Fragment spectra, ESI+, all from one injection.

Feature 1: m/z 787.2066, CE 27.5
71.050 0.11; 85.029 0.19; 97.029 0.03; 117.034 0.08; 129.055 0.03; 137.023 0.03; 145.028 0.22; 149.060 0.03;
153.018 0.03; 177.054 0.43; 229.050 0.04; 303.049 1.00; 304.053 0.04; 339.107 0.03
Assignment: Tentatively COc1cc(C=CC(=O)OC2C(Oc3c(-c4ccc(O)c(O)c4)oc4cc(O)cc(O)c4c3=O)OC(COC3OC(C)C(O)C(O)C3O)C(O)C2O)ccc1O or a related isomer (C37H38O19, [M+H]+). Likely class: Flavonoids. Estimated probability 0.52.
Peaks:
- m/z 71.050 C4H7O+
- m/z 85.029 C4H5O2+
- m/z 117.034 C8H5O+
- m/z 145.028 C9H5O2+
- m/z 177.054 C10H9O3+
- m/z 229.050 C13H9O4+
- m/z 303.049 C15H11O7+

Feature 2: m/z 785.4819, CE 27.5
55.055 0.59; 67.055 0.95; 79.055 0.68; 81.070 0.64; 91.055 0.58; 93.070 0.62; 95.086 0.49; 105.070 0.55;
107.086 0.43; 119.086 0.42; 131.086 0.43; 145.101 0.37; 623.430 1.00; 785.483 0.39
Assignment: Mass differences fit C6H10O5 to 623.430. Small ions: 145.101 C11H13+, 131.086 C10H11+, 119.086 C9H11+, 107.086 C8H11+, 105.070 C8H9+, 95.086 C7H11+, 93.070 C7H9+, 91.055 C7H7+. Commonly read as 91.055 (benzyl or tropylium), though other structures fit.

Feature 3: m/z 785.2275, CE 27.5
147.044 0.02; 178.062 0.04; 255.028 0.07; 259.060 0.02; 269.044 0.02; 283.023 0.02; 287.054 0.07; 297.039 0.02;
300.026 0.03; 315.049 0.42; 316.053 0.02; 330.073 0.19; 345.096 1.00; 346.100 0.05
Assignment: C38H41O18+; most likely C38H40O18 as [M+H]+. No structure assigned. Estimated probability 0.80.
Chance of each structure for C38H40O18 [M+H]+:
- 29% COc1ccc(-c2coc3cc(OC4OC(COC5OCC(O)(COC(=O)C=Cc6ccc(O)cc6)C5O)C(O)C(O)C4O)c(OC)c(OC)c3c2=O)cc1O
- 71% other
Peaks:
- m/z 287.054 C15H11O6+
- m/z 315.049 C16H11O7+
- m/z 330.073 C17H14O7+•
- m/z 345.096 C18H17O7+

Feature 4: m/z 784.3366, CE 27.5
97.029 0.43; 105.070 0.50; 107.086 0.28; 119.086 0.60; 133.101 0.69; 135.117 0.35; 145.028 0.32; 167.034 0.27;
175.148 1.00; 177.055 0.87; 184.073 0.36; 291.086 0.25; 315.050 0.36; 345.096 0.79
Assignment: Small ions: 135.117 C10H15+, 133.101 C10H13+, 119.086 C9H11+, 107.086 C8H11+, 105.070 C8H9+, 97.029 C5H5O2+.

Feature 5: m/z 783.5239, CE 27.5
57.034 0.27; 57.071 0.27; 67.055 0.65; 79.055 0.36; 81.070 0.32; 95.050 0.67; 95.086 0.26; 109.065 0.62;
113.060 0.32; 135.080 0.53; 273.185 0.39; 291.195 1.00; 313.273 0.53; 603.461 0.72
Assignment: Mass differences fit C6H12O6 to 603.461. Small ions: 135.080 C9H11O+, 113.060 C6H9O2+, 109.065 C7H9O+, 95.086 C7H11+, 95.050 C6H7O+, 81.070 C6H9+.

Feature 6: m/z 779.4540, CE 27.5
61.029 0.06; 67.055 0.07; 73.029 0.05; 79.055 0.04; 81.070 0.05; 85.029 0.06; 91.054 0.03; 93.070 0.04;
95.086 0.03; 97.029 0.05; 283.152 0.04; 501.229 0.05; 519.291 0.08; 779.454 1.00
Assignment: C40H68NaO13+; most likely C40H68O13 as [M+Na]+. No structure assigned. Estimated probability 0.81.
Peaks:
- m/z 61.029 C2H5O2+
- m/z 67.055 C5H7+
- m/z 73.029 C3H5O2+
- m/z 79.055 C6H7+
- m/z 81.070 C6H9+
- m/z 85.029 C4H5O2+
- m/z 91.054 C7H7+
- m/z 93.070 C7H9+
- m/z 95.086 C7H11+
- m/z 97.029 C5H5O2+
- m/z 283.152 C13H24NaO5+
- m/z 501.229 C22H38NaO11+
- m/z 519.291 C27H44NaO8+
- m/z 779.454 C40H68NaO13+ precursor

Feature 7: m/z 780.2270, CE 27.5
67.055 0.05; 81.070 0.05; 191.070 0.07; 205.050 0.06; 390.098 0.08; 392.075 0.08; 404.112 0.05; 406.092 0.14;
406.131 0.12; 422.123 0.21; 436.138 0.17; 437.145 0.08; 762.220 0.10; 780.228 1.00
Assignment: Small ions: 81.070 C6H9+.

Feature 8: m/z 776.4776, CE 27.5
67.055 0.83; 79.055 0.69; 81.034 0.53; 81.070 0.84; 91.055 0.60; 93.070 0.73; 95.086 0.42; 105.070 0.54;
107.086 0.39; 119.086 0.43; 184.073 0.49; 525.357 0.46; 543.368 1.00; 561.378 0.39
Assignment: Small ions: 119.086 C9H11+, 107.086 C8H11+, 105.070 C8H9+, 95.086 C7H11+, 93.070 C7H9+, 91.055 C7H7+. Commonly read as 91.055 (benzyl or tropylium), though other structures fit.

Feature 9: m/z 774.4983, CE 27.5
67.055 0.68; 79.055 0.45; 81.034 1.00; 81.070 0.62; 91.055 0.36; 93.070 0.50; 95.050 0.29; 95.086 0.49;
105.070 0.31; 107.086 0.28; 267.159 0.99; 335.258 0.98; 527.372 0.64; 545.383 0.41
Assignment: Small ions: 107.086 C8H11+, 105.070 C8H9+, 95.086 C7H11+, 95.050 C6H7O+, 93.070 C7H9+, 91.055 C7H7+, 81.034 C5H5O+. Commonly read as 91.055 (benzyl or tropylium), though other structures fit.

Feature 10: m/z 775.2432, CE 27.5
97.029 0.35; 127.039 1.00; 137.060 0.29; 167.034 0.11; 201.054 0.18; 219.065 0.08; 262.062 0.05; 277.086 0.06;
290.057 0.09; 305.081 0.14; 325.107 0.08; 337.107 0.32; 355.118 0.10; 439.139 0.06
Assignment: Small ions: 127.039 C6H7O3+, 97.029 C5H5O2+.

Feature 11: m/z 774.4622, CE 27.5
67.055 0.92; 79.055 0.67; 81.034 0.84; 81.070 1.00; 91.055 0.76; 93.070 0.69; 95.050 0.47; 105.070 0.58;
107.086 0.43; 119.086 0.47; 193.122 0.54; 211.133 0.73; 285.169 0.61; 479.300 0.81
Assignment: C39H68NO14+; most likely C39H64O14 as [M+NH4]+. No structure assigned. Estimated probability 0.81.
Peaks:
- m/z 67.055 C5H7+
- m/z 79.055 C6H7+
- m/z 81.034 C5H5O+
- m/z 81.070 C6H9+
- m/z 91.055 C7H7+
- m/z 93.070 C7H9+
- m/z 95.050 C6H7O+
- m/z 105.070 C8H9+
- m/z 107.086 C8H11+
- m/z 119.086 C9H11+
- m/z 193.122 C12H17O2+
- m/z 211.133 C12H19O3+
- m/z 285.169 C15H25O5+
- m/z 479.300 C27H43O7+

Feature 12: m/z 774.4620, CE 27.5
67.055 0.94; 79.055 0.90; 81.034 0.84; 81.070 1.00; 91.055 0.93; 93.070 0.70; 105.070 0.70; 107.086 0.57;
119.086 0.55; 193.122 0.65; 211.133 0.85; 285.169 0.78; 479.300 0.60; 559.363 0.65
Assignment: C39H68NO14+; most likely C39H64O14 as [M+NH4]+. No structure assigned. Estimated probability 0.81.
Peaks:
- m/z 67.055 C5H7+
- m/z 79.055 C6H7+
- m/z 81.034 C5H5O+
- m/z 81.070 C6H9+
- m/z 91.055 C7H7+
- m/z 93.070 C7H9+
- m/z 105.070 C8H9+
- m/z 107.086 C8H11+
- m/z 119.086 C9H11+
- m/z 193.122 C12H17O2+
- m/z 211.133 C12H19O3+
- m/z 285.169 C15H25O5+
- m/z 479.300 C27H43O7+

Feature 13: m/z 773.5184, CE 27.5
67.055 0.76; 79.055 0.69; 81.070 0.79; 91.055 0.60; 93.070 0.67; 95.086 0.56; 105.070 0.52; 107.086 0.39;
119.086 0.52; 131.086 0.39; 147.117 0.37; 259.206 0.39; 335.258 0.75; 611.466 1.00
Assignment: Mass differences fit C6H10O5 to 611.466. Small ions: 147.117 C11H15+, 131.086 C10H11+, 119.086 C9H11+, 107.086 C8H11+, 105.070 C8H9+, 95.086 C7H11+, 93.070 C7H9+, 91.055 C7H7+. Commonly read as 91.055 (benzyl or tropylium), though other structures fit.

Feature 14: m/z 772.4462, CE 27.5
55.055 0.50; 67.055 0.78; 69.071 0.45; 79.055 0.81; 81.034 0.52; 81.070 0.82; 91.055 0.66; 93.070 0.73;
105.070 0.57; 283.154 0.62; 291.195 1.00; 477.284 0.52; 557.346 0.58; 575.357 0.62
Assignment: C39H66NO14+; most likely C39H62O14 as [M+NH4]+. No structure assigned. Estimated probability 0.79.
Peaks:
- m/z 55.055 C4H7+
- m/z 67.055 C5H7+
- m/z 69.071 C5H9+
- m/z 79.055 C6H7+
- m/z 81.034 C5H5O+
- m/z 81.070 C6H9+
- m/z 91.055 C7H7+
- m/z 93.070 C7H9+
- m/z 105.070 C8H9+
- m/z 283.154 C15H23O5+
- m/z 291.195 C18H27O3+
- m/z 477.284 C27H41O7+
- m/z 575.357 C33H51O8+ loss of C6H15NO6

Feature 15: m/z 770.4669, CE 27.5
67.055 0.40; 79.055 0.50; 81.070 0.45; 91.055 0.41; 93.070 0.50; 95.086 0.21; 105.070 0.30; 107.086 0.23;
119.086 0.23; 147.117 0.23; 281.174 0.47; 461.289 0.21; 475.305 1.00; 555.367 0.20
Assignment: Small ions: 147.117 C11H15+, 119.086 C9H11+, 107.086 C8H11+, 105.070 C8H9+, 95.086 C7H11+, 93.070 C7H9+, 91.055 C7H7+. Commonly read as 91.055 (benzyl or tropylium), though other structures fit.
